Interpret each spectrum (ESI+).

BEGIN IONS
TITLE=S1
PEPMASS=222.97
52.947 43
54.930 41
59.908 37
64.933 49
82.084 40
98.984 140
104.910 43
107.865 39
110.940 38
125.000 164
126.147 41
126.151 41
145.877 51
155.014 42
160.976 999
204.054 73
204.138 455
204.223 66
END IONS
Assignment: Likely calcium adduct ion: CaC8H6NO2Cl+. Elutes at 1757 s.

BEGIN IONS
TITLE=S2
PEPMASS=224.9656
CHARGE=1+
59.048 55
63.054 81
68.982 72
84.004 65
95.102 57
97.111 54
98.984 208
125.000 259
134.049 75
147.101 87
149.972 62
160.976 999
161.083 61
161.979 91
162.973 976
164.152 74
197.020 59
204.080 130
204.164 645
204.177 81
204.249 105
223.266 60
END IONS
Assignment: Likely inorganic or metal-containing ion. Elutes at 2303 s.

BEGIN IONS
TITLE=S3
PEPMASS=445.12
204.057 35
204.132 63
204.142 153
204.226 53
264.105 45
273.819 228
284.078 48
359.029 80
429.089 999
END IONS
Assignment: Likely siloxane background ion. Elutes at 1698 s.

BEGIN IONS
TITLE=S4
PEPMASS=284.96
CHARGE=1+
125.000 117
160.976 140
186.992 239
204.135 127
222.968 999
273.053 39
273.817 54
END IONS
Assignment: No formula scored well. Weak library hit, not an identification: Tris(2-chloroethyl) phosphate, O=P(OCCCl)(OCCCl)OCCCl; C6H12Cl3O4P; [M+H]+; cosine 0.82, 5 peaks. Elutes at 1677 s.

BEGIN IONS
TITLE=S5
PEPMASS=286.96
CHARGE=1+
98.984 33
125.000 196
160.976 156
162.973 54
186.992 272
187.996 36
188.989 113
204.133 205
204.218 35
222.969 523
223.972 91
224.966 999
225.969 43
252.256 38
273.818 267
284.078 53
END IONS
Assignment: Likely inorganic or metal-containing ion. Elutes at 1672 s.

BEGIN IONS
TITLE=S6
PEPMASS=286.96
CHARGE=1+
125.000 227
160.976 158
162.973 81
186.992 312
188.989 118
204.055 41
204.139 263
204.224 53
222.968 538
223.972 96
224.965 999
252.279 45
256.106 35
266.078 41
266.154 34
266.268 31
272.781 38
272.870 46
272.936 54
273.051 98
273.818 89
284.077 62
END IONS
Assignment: Likely inorganic or metal-containing ion. Elutes at 1731 s.

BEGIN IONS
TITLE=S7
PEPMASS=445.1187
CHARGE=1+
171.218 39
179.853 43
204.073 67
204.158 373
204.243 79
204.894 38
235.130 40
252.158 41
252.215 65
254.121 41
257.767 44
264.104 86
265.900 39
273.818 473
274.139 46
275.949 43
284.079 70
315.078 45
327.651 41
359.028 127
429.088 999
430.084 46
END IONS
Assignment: Likely siloxane background ion. A better scan would help confirm this. Elutes at 2169 s.

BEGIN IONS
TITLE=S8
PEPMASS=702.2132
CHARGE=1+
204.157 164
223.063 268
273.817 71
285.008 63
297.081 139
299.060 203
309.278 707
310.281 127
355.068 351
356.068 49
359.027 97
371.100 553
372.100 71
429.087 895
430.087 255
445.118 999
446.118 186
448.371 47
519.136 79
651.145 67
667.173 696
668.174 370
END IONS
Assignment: Likely siloxane background ion. Elutes at 2163 s.

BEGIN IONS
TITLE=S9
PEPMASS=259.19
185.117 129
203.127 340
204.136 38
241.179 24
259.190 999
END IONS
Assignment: No formula scored well. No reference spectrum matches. Elutes at 1799 s.

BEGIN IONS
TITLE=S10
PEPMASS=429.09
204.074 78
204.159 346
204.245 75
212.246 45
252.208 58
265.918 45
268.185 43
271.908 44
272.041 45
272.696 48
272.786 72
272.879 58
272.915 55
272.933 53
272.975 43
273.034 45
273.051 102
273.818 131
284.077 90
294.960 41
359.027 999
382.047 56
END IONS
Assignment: Likely siloxane background ion. Elutes at 2208 s.

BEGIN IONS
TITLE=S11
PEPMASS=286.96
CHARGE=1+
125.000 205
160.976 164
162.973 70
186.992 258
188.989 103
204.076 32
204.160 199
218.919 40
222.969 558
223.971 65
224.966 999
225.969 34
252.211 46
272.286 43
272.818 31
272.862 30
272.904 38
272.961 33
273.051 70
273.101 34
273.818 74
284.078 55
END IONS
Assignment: Likely inorganic or metal-containing ion. Elutes at 2284 s.

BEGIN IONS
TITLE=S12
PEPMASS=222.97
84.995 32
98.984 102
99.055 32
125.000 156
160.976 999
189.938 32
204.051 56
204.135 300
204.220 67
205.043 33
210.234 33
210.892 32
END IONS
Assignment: Likely calcium adduct ion: CaC8H6NO2Cl+. Elutes at 1683 s.

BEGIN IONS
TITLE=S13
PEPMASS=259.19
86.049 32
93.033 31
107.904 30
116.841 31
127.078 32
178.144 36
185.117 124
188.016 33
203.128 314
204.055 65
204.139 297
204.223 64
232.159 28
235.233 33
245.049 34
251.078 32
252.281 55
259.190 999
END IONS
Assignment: No formula scored well. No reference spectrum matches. Elutes at 1837 s.

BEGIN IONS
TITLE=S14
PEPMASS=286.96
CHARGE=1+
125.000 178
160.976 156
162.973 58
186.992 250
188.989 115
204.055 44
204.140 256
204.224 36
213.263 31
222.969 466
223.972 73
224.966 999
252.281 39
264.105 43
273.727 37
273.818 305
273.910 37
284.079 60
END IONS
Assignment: Likely inorganic or metal-containing ion. Elutes at 1768 s.

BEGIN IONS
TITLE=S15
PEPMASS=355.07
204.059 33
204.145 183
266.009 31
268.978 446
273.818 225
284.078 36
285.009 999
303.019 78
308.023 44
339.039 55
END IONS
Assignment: Likely siloxane background ion. Elutes at 1879 s.

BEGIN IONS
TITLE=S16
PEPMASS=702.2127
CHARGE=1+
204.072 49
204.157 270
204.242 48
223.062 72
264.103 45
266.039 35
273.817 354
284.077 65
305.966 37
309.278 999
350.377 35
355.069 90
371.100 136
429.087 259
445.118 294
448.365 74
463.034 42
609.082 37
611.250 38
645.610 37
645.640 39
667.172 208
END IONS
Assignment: Likely siloxane background ion. A better scan would help confirm this. Elutes at 2204 s.

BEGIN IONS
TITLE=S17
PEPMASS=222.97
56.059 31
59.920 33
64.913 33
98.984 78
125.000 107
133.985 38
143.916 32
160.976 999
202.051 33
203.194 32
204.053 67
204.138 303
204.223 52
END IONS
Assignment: Likely calcium adduct ion: CaC8H6NO2Cl+. Elutes at 1719 s.

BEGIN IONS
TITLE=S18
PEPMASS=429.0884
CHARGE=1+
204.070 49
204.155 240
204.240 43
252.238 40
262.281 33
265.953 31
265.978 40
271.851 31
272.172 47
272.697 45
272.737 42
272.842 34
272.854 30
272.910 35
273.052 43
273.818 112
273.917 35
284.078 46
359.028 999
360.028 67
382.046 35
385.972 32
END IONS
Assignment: Likely siloxane background ion. Elutes at 2089 s.

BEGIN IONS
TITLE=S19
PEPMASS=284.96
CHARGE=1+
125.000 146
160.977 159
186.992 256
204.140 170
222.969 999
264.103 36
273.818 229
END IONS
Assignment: No formula scored well. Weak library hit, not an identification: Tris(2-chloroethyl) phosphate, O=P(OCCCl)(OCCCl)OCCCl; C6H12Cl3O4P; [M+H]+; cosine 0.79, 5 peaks. Elutes at 1777 s.

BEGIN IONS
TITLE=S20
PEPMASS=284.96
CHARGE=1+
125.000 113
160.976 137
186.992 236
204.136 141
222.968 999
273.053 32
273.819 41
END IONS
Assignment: No formula scored well. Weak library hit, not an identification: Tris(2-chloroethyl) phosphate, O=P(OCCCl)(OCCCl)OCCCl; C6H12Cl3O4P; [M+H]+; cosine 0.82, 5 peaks. Elutes at 1718 s.

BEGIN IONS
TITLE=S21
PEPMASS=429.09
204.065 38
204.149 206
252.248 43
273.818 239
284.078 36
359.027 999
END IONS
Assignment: Likely siloxane background ion. Elutes at 2025 s.

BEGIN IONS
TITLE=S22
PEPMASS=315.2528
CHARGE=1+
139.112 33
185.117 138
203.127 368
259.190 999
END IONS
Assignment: No formula scored well. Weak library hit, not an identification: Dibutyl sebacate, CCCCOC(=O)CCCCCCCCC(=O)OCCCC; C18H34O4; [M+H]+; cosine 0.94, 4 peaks. Elutes at 1798 s.

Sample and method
Organism listed for the study: Bacteria
MS platform: LTQ Orbitrap
Strain: isolate KP103
Medium: ISP-2 broth with sea salt
Material: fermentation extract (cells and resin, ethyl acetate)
Method: LTQ Orbitrap positive mode
Study: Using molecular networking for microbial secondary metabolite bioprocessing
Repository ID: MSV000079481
